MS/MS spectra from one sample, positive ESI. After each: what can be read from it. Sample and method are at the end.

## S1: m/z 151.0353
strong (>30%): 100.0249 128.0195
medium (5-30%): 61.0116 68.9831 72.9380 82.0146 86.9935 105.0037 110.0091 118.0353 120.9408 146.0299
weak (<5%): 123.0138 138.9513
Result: Likely magnesium adduct ion: MgC5H7N2O2+. Eluted at 0.2 min.

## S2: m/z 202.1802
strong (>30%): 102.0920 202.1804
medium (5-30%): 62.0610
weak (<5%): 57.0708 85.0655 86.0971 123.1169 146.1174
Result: Assigned ions: 123.1169 C9H15+, 102.0920 C5H12NO+, 85.0655 C5H9O+, 62.0610 C2H8NO+. [M+H]+ of C11H23NO2, probably 4-Hydroxy-1-(2-hydroxyethyl)-2,2,6,6-tetramethylpiperidine, CC1(C)CC(O)CC(C)(C)N1CCO. Class: Piperidines. Eluted at 0.3 min.
Structure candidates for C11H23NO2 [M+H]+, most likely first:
4-Hydroxy-1-(2-hydroxyethyl)-2,2,6,6-tetramethylpiperidine, CC1(C)CC(O)CC(C)(C)N1CCO 78%
1-(2-hydroxyethyl)-2,2,5,6-tetramethylpiperidin-4-ol, CC1C(O)CC(C)(C)N(CCO)C1C 4%
1-(2-hydroxyethyl)-2,2,5,5-tetramethylpiperidin-4-ol, CC1(C)CN(CCO)C(C)(C)CC1O 4%
none of these 14%

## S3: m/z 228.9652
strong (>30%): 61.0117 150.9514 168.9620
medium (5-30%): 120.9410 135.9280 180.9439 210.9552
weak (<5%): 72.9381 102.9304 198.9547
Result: Likely inorganic or metal-containing ion. Eluted at 0.3 min.

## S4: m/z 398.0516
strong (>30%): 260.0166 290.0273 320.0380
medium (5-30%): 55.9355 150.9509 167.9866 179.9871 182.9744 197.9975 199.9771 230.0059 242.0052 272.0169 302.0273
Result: Formula candidates: C17H14F2NO6S+ (95% of fragment height). Eluted at 0.6 min.

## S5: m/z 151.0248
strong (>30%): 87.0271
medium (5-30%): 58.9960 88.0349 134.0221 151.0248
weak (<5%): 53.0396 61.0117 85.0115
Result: Main product ions: 87.0271 C4H7S+, 58.9960 C2H3S+. Tentative composition C5H11OS2+. Eluted at 1.0 min.

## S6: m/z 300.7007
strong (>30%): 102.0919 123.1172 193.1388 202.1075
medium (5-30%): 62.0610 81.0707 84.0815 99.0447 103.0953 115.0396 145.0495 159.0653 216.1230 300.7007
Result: By mass alone: 84.0815 C5H10N+, 81.0707 C6H9+, 62.0610 C2H8NO+. Possible markers: 84.0815 (lysine or pipecolate immonium). Eluted at 1.3 min.

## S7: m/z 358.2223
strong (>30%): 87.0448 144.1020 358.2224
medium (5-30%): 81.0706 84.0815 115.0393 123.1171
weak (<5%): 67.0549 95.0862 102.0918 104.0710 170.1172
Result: Main product ions: 144.1020 C7H14NO2+, 123.1171 C9H15+, 87.0448 C4H7O2+. Likely formula C18H31NO6 ([M+H]+, ion C18H32NO6+). Eluted at 1.4 min.

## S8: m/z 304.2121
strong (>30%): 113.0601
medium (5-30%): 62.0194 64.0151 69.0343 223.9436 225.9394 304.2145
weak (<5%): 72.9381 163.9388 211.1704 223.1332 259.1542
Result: By mass alone: 69.0343 C4H5O+. Formula candidates: C15H30NO5+ (56% of fragment height). Eluted at 1.4 min.

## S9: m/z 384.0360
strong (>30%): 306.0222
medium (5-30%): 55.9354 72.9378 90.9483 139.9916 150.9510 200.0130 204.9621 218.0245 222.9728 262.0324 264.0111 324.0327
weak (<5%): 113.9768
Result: Likely iron adduct ion: FeC18H18NO3S+. Eluted at 1.5 min.

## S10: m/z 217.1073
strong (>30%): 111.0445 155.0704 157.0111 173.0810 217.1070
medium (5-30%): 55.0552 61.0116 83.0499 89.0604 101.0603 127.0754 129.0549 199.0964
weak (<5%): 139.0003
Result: Neutral losses: C6H10O5 to 55.0552. [M+H]+ of C10H16O5; best candidate, uncertain: Lactone G (AA-DEG), O=C1CCCCC(=O)OCCOCCO1. Eluted at 1.6 min.
Structure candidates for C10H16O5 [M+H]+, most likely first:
Lactone G (AA-DEG), O=C1CCCCC(=O)OCCOCCO1 61%
9,10-dimethyl-1,4,7-trioxacycloundecane-8,11-dione, CC1C(=O)OCCOCCOC(=O)C1C 3%
none of these 36%

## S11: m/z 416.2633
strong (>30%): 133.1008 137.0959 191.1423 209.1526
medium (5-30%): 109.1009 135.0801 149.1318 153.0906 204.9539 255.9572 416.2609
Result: By mass alone: 109.1009 C8H13+. Eluted at 1.8 min.

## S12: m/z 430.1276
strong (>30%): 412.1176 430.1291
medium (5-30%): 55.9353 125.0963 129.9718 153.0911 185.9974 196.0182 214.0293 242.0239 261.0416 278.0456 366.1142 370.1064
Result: Neutral losses: H2O to 412.1176, C2H4O2 to 370.1064, CH2O2 + H2O to 366.1142. Formula candidates: C17H24N3O8S+ (89% of fragment height). The first would be C17H23N3O8S as [M+H]+. Under C17H24N3O8S+: fragments: 412.1176 C17H22N3O7S+, 370.1064 C15H20N3O6S+, 242.0239 C8H8N3O4S+. Eluted at 1.9 min.

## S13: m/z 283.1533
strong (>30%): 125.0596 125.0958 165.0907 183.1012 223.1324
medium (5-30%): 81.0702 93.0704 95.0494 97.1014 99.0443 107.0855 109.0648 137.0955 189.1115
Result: Neutral losses: C2H4O2 to 223.1324, C6H10O4 to 137.0955. Tentative composition C15H23O5+. A better scan would help confirm this. Eluted at 1.9 min.
Structure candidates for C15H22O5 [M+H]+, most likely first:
artemisinin, CC1CCC2C(C)C(=O)OC3OC4(C)CCC1C32OO4 11%
CC1CCC2C(C)C(=O)OC3OC(C)C4CC1C32OO4 4%
none of these 85%

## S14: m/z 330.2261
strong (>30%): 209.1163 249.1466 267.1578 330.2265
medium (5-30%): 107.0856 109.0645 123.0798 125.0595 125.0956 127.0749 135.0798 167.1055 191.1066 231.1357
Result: Composition C17H32NO5+; not identified further. A better scan would help confirm this. Eluted at 1.9 min.

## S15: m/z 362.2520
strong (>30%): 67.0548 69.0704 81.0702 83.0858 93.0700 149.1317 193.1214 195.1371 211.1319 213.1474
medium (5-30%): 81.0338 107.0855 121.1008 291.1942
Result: Likely formula C18H32O6 ([M+NH4]+, ion C18H36NO6+). A better scan would help confirm this. Eluted at 1.9 min.
Structure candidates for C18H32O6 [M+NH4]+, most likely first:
delta14-10-PhytoF, CCC(O)C=CC1OC(C(O)CCCCCCCC(=O)O)CC1O 9%
delta14-9-PhytoF, CCC(O)C=CC(O)C1CC(O)C(CCCCCCCC(=O)O)O1 4%
FA 18:2+4O, CCC(O)C1CC(O)C(C=CC(O)CCCCCCCC(=O)O)O1 4%
delta10-13-PhytoF, CCC1OC(C(O)C=CC(O)CCCCCCCC(=O)O)CC1O 3%
none of these 80%

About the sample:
Sample origin: Cerbera manghas
Instrument: Q Exactive
Material: leaves
Extract: ethyl acetate (100%)
Method: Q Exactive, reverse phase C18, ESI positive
Title: sdiv ecometabolomics toydataset
